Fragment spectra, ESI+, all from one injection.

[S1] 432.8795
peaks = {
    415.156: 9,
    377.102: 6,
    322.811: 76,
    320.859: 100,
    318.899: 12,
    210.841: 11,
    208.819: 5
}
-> Reads as inorganic or metal-containing ion. A better scan would help confirm this. Observed at 11.2 min.

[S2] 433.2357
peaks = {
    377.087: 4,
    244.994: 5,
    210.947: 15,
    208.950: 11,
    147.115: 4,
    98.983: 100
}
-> Tentative formulas, best first: C24H34KN4O+, score 0.63. Top candidate: [M+K]+ of C24H34N4O. Observed at 13.4 min.

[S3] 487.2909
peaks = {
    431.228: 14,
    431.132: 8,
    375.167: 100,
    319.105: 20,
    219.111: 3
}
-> Tentative formulas, best first: C26H47O4S2+, score 0.21. Mass differences fit C4H8 to 431.228. Observed at 12.2 min.

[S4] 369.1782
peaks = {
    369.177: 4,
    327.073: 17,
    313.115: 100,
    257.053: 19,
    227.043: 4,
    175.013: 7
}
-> Mass differences fit C4H8 to 313.115. Observed at 10.5 min.

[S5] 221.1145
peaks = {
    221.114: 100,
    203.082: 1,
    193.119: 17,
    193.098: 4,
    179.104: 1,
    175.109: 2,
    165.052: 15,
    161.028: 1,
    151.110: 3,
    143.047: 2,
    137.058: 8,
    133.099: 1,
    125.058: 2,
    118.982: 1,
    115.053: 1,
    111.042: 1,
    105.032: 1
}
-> Tentative formulas, best first: C11H18NaO3+, score 0.10. Mass differences fit CO to 193.119, CH2O2 to 175.109, C4H8 to 165.052. Observed at 11.0 min.

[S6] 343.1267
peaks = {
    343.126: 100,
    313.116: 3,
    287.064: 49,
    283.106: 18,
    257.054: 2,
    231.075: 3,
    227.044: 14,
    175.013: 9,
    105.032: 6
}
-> Tentative formulas, best first: C16H20N2NaO5+, score 0.12. Mass differences fit C4H8 to 287.064, C2H4O2 to 283.106. Observed at 12.1 min.

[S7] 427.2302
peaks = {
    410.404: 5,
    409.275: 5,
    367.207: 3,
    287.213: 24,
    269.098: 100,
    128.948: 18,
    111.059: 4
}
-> Best ion formula, uncertain: C20H36NaO8+. A better scan would help confirm this. Observed at 11.1 min.

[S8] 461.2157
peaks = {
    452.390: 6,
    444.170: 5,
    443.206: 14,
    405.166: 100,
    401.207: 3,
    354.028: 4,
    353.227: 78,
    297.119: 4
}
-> Tentative formulas, best first: C19H34N4O7P+, score 0.27; C24H28F3N4O2+, score 0.22. Mass differences fit H2O to 443.206. Observed at 11.6 min.

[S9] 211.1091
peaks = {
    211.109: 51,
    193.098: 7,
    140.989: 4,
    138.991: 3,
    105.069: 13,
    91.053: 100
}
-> Best ion formula, uncertain: C8H20O4P+. A better scan would help confirm this. Observed at 10.5 min.

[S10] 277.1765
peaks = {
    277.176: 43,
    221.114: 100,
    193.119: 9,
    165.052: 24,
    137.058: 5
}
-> Tentative formulas, best first: C12H25N2O5+, score 0.20. Mass differences fit C4H8 to 221.114. Observed at 11.0 min.

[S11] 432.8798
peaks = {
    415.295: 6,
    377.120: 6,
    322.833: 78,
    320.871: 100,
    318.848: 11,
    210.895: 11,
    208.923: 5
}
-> Reads as inorganic or metal-containing ion. A better scan would help confirm this. Observed at 12.3 min.

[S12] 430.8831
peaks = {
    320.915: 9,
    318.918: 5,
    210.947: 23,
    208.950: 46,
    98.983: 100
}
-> Reads as inorganic or metal-containing ion. Observed at 12.1 min.

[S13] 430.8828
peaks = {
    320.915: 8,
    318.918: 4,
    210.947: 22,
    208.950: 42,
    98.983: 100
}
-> Reads as inorganic or metal-containing ion. Observed at 11.1 min.

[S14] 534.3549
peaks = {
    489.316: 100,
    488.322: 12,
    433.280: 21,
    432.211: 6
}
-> Tentative formulas, best first: C25H54NNaO7P+, score 0.31. Observed at 12.9 min.

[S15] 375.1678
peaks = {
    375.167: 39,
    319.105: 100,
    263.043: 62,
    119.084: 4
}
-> Tentative formulas, best first: C16H28N2O6P+, score 0.21. Mass differences fit C4H8 to 319.105. Observed at 12.3 min.

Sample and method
Organism: Homo sapiens
Mass spectrometer: LTQ Orbitrap Velos
Sample metadata: strain: Calu-3; extract: MPLEx chloroform/methanol, organic phase (lipids); time: 48 h; method: lipidomics LC-MS/MS, positive mode, C18 column, LTQ Orbitrap Velos; material: cultured lung cells, lipid extract; treatment: mock infection
Title: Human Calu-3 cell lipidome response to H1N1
